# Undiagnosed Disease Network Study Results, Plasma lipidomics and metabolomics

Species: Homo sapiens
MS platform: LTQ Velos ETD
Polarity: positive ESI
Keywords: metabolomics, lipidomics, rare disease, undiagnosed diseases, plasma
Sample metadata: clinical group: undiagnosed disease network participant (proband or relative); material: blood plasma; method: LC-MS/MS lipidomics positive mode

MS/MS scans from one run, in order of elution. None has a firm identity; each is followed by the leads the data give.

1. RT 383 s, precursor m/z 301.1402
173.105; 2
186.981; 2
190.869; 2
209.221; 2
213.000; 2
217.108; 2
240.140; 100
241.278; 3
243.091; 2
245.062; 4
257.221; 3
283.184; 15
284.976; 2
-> The ion is C16H22NaO4+. This ion alone may not settle the call. Much of the strong signal is not assigned to this ion.

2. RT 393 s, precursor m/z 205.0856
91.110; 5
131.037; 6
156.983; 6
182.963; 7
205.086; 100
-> Tentative composition C12H13O3+. A better scan would help confirm this.

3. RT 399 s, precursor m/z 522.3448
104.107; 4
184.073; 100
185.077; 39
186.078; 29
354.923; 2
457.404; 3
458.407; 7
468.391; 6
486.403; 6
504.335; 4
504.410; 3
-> Tentative composition C26H51NO7P+. The selected precursor is its M+2 isotope peak.

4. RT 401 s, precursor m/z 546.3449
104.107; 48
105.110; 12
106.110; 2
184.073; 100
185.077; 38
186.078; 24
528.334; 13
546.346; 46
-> Tentative composition C28H51NO7P+. The selected precursor is its M+2 isotope peak.

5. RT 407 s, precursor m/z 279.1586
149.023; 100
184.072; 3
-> [M+H]+ of C16H22O4; a weak lead is Dibutyl phthalate, CCCCOC(=O)c1ccccc1C(=O)OCCCC or something close to it. Likely class: Benzene and substituted derivatives.
Possible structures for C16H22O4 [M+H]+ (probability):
Dibutyl phthalate, CCCCOC(=O)c1ccccc1C(=O)OCCCC 0.52
Diisobutyl phthalate, CC(C)COC(=O)c1ccccc1C(=O)OCC(C)C 0.07
MEHP, CCCCC(CC)COC(=O)c1ccccc1C(=O)O 0.05
other 0.36
Annotated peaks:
149.023 C8H5O3+

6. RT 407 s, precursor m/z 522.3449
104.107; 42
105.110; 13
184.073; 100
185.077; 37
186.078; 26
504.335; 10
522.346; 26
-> Tentatively the lipid LPC 18:2 (C26H50NO7P, [M+H]+). The selected precursor is its M+2 isotope peak.

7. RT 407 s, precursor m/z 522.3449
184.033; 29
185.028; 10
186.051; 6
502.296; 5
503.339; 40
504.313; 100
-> Tentative composition C26H51NO7P+. The selected precursor is its M+2 isotope peak.

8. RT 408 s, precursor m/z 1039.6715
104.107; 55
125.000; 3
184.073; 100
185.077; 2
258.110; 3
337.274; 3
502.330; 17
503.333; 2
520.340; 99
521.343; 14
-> Tentative composition C52H101N2O14P2+. Likely class: Glycerophospholipids.
Annotated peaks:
104.107 C5H14NO+
184.073 C5H15NO4P+

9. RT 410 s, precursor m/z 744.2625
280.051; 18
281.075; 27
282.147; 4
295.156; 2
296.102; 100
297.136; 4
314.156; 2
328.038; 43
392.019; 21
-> Ranked ion formulas (unconfirmed): C38H43NNaO13+ (100% of fragment height).

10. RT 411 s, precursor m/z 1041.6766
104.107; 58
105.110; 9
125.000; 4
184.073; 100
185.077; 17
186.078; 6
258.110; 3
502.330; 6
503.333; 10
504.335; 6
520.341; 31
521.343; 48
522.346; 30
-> Tentative composition C52H101N2O14P2+. The selected precursor is its M+2 isotope peak.

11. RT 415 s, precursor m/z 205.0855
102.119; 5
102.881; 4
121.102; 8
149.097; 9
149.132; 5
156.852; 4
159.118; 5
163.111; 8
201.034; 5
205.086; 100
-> Tentative composition C12H13O3+.

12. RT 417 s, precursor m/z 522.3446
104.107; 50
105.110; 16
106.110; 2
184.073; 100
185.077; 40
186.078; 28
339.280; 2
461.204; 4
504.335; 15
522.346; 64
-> Tentatively the lipid LPC 18:2 (C26H50NO7P, [M+H]+). The selected precursor is its M+2 isotope peak.

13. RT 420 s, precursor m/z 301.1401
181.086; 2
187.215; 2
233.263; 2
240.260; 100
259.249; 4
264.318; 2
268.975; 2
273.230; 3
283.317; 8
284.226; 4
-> Tentative composition C16H22NaO4+. A better scan would help confirm this. Much of the strong signal is not assigned to this ion.

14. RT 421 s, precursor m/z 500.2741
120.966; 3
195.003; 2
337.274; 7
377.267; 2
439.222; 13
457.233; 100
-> Tentatively the lipid LPE 18:2 (C23H44NO7P, [M+Na]+).
Annotated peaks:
337.274 C21H37O3+
439.222 C21H37NaO6P+
457.233 C21H39NaO7P+

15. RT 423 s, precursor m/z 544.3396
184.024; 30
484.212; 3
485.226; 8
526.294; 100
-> The ion is C28H51NO7P+. A better scan would help confirm this. Much of the strong signal is not assigned to this ion.

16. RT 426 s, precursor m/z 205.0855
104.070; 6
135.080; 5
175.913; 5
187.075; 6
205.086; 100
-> Ion C12H13O3+, likely [M+H]+ of C12H12O3; structure open.
Possible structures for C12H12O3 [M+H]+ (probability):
1-(5-hydroxy-2,5-dihydrocyclohepta[b]pyran-7-yl)ethanone, CC(=O)C1=CC(O)C2=C(C=C1)OCC=C2 0.07
O=C1C=CC2OC13CCCC31OC=CC21 0.04
4-(3-hydroxy-3-methylbut-1-ynyl)benzoic acid, CC(C)(O)C#Cc1ccc(C(=O)O)cc1 0.03
other 0.86
Annotated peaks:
135.080 C9H11O+
187.075 C12H11O2+
205.086 precursor
